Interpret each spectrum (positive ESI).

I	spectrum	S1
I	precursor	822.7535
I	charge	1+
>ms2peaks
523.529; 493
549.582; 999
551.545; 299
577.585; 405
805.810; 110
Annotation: Composition C51H100NO6+; not identified further. This scan alone may not settle the call. It comes off at 27.7 min.

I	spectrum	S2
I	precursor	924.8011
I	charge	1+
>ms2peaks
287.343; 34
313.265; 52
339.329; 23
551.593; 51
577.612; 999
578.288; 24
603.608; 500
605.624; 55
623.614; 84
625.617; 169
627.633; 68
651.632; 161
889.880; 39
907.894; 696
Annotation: Composition C59H106NO6+; not identified further. This scan alone may not settle the call. It comes off at 27.8 min.

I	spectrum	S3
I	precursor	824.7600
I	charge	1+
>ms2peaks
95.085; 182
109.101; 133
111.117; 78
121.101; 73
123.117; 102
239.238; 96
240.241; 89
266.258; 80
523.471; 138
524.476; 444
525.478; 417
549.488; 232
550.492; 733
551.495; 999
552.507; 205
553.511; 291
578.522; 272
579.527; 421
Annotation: Composition C51H100NO6+; not identified further. The selected precursor is its M+2 isotope peak. It comes off at 27.7 min.

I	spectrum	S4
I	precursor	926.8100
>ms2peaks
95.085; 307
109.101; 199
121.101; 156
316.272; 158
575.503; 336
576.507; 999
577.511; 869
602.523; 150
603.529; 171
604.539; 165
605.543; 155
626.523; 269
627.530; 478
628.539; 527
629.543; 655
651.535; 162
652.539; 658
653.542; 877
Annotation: Composition C59H106NO6+; not identified further. The selected precursor is its M+2 isotope peak. It comes off at 27.6 min.

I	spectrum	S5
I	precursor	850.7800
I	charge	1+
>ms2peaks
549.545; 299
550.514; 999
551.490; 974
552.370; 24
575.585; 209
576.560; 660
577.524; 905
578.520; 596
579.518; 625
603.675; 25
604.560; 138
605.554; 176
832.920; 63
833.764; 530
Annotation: Tentative composition C53H102NO6+. The selected precursor is its M+2 isotope peak. It comes off at 27.7 min.

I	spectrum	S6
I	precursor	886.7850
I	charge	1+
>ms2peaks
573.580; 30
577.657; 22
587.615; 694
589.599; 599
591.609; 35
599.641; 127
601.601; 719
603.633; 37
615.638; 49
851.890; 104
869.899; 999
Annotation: Tentative composition C56H104NO6+. It comes off at 27.5 min.

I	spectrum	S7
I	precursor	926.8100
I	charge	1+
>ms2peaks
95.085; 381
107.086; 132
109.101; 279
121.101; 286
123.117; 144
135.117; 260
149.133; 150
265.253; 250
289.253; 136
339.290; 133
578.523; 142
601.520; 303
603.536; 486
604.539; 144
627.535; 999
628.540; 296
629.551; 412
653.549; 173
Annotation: Tentative composition C59H106NO6+. It comes off at 27.9 min.

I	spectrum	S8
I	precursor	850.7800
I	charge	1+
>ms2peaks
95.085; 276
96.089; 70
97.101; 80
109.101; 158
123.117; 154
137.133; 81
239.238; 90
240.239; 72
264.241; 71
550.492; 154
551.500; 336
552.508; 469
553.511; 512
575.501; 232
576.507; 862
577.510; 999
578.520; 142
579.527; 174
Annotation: Composition C53H102NO6+; not identified further. The selected precursor is its M+2 isotope peak. It comes off at 27.8 min.

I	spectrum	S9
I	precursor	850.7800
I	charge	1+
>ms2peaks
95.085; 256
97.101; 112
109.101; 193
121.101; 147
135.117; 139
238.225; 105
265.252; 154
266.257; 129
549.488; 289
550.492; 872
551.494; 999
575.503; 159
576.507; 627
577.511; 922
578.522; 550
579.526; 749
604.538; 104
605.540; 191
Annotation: Tentative composition C53H102NO6+. The selected precursor is its M+2 isotope peak. It comes off at 27.7 min.

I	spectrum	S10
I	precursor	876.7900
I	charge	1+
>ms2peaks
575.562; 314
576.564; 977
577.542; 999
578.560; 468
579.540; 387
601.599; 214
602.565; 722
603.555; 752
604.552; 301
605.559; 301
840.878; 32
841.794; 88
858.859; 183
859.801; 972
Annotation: Composition C55H104NO6+; not identified further. The selected precursor is its M+2 isotope peak. It comes off at 27.7 min.

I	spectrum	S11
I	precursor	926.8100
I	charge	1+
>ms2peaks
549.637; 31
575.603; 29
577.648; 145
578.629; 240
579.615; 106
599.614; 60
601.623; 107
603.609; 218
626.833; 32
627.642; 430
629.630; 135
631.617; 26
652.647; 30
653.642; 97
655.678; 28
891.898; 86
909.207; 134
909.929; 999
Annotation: Tentative composition C59H106NO6+. The selected precursor is its M+2 isotope peak. It comes off at 27.9 min.

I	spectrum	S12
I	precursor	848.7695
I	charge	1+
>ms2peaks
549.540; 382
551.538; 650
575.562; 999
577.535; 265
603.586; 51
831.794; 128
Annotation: Composition C53H102NO6+; not identified further. This scan alone may not settle the call. It comes off at 27.8 min.
Peak assignments: 551.538 = C36H71O3+

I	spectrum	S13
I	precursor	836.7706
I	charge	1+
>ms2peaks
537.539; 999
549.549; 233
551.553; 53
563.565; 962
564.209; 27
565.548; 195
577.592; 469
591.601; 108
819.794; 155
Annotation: Tentative composition C52H102NO6+. This scan alone may not settle the call. It comes off at 27.9 min.
Peak assignments: 577.592 = C39H77O2+

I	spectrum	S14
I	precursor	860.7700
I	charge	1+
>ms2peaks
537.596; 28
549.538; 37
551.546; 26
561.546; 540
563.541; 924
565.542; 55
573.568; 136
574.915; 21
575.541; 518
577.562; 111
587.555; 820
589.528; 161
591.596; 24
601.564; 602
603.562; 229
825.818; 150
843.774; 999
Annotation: Tentative composition C54H102NO6+. It comes off at 27.6 min.

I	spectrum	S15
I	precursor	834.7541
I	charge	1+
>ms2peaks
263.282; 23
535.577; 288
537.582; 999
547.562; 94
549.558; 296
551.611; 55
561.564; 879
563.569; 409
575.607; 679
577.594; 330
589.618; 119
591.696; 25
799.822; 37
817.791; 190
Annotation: Tentative composition C52H100NO6+. It comes off at 27.6 min.

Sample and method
Sample origin: Homo sapiens
Mass spectrometer: LTQ Velos ETD
Study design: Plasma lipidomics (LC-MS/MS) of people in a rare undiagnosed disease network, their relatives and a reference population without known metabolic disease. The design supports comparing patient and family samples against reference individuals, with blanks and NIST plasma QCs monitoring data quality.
Method: LC-MS/MS lipidomics positive mode
Clinical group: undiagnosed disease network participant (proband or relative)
Material: blood plasma
Project: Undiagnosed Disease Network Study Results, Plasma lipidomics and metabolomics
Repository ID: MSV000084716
